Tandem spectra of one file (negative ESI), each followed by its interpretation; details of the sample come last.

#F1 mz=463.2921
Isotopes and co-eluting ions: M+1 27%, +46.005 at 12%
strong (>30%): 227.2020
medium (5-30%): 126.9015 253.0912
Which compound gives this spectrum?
Tentatively the lipid MGMG 14:0 (C23H44O9, [M-H]-). Retention 7.4 min.
Peaks: 227.2020 C14H27O2-

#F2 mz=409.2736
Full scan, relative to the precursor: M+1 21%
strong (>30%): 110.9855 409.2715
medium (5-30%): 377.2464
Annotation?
Ion C20H42O6P-, likely [M-H]- of C20H43O6P; structure open. Likely class: Glycerophospholipids. Retention 7.6 min.
Peaks: 409.2715 precursor | 377.2464 C19H38O5P- loss of CH4O | 110.9855 CH4O4P-
Chance of each structure for C20H43O6P [M-H]-: 48% mlpa(O-16:0), CCCCCCCCCCCCCCCCOCC(O)COP(=O)(O)OC | 3% CCCCCCCCCCCCCCCCOCC(CO)OP(=O)(O)OC (in silico) | 49% not listed

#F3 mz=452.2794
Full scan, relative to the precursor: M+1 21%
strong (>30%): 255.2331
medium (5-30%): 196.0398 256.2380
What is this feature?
Probably LPE 16:0, C21H44NO7P, as [M-H]-. Retention 7.6 min.
Peaks: 255.2331 C16H31O2-

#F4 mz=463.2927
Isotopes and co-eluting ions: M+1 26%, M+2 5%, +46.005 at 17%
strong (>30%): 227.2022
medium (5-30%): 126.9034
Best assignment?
Tentatively the lipid MGMG 14:0 (C23H44O9, [M-H]-). Retention 7.5 min.
Peaks: 227.2022 C14H27O2-

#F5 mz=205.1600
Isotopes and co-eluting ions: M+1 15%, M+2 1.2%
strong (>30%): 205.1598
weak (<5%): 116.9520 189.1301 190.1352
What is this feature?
Ion formula C14H21O-; adduct and structure open. This scan alone may not settle the call. Retention 8.3 min.

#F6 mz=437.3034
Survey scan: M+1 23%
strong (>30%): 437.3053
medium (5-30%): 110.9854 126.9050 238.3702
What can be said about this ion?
Best ion formula, uncertain: C22H46O6P-. This scan alone may not settle the call. Retention 8.2 min.

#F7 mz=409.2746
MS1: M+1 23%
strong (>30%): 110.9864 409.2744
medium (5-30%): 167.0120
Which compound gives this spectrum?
Best ion formula, uncertain: C20H42O6P-. This scan alone may not settle the call. Retention 7.6 min.

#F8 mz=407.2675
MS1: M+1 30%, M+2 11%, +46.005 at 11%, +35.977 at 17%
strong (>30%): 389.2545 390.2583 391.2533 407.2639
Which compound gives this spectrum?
Best ion formula, uncertain: C20H39O8-. This scan alone may not settle the call. Retention 8.4 min.
Peaks: 407.2639 precursor | 389.2545 C20H37O7- loss of H2O

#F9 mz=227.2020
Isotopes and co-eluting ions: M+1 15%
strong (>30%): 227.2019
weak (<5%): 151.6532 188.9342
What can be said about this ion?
Ion formula C14H27O2-; adduct and structure open. This scan alone may not settle the call. Retention 8.0 min.

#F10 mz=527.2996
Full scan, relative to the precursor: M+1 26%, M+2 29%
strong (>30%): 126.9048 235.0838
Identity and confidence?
Ion formula C25H48ClO9-; adduct and structure open. Another ion of the same compound would help confirm this. Some main peaks are unassigned, so the spectrum may be mixed. Retention 8.1 min.

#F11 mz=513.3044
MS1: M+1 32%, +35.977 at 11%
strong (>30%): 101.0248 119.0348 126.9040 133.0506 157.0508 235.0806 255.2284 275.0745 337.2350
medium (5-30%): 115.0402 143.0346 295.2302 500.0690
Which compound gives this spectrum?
Tentatively the lipid MGMG 16:0 (C25H48O9, [M+Na-2H]-). Another ion of the same compound would help confirm this. Retention 8.1 min.
Peaks: 337.2350 C18H34NaO4- | 275.0745 C9H16NaO8- | 235.0806 C7H16NaO7- | 157.0508 C7H9O4- | 143.0346 C6H7O4- | 133.0506 C5H9O4- | 119.0348 C4H7O4- | 115.0402 C5H7O3- | 101.0248 C4H5O3-

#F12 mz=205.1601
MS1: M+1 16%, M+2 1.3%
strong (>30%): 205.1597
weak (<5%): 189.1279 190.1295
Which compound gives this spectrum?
[M-H]- of C14H22O; best candidate, uncertain: 2,4-di-tert-Butylphenol, CC(C)(C)c1ccc(O)c(C(C)(C)C)c1. Likely class: Benzene and substituted derivatives. Retention 8.3 min.
Peaks: 205.1597 precursor | 189.1279 C13H17O- loss of CH4
Chance of each structure for C14H22O [M-H]-: 54% 2,4-di-tert-Butylphenol, CC(C)(C)c1ccc(O)c(C(C)(C)C)c1 | 9% 2,6-Di-tert-butylphenol, CC(C)(C)c1cccc(C(C)(C)C)c1O | 6% 2,5-Di-tert-butylphenol, CC(C)(C)c1ccc(C(C)(C)C)c(O)c1 | 31% not listed

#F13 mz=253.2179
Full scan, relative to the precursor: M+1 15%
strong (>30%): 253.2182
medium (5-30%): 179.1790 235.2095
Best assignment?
Ion formula C16H29O2-; adduct and structure open. This scan alone may not settle the call. Retention 8.3 min.

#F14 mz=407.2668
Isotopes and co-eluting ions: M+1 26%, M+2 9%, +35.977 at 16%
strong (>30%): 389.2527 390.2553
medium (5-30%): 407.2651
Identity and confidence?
Best ion formula, uncertain: C20H39O8-. This scan alone may not settle the call. Retention 8.5 min.

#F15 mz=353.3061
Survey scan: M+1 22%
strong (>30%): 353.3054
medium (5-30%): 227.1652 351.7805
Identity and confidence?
Best ion formula, uncertain: C22H41O3-. This scan alone may not settle the call. Retention 8.5 min.

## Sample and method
Organism or sample type: Asparagopsis taxiformis
Acquired on: Bruker timsTOF
Study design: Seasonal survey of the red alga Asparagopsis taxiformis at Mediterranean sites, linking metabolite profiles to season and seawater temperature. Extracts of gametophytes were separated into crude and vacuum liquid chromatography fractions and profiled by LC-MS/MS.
This injection: extract: crude extract; time: Summer; sampling year: 2022; material: gametophyte thalli; month: 8
Data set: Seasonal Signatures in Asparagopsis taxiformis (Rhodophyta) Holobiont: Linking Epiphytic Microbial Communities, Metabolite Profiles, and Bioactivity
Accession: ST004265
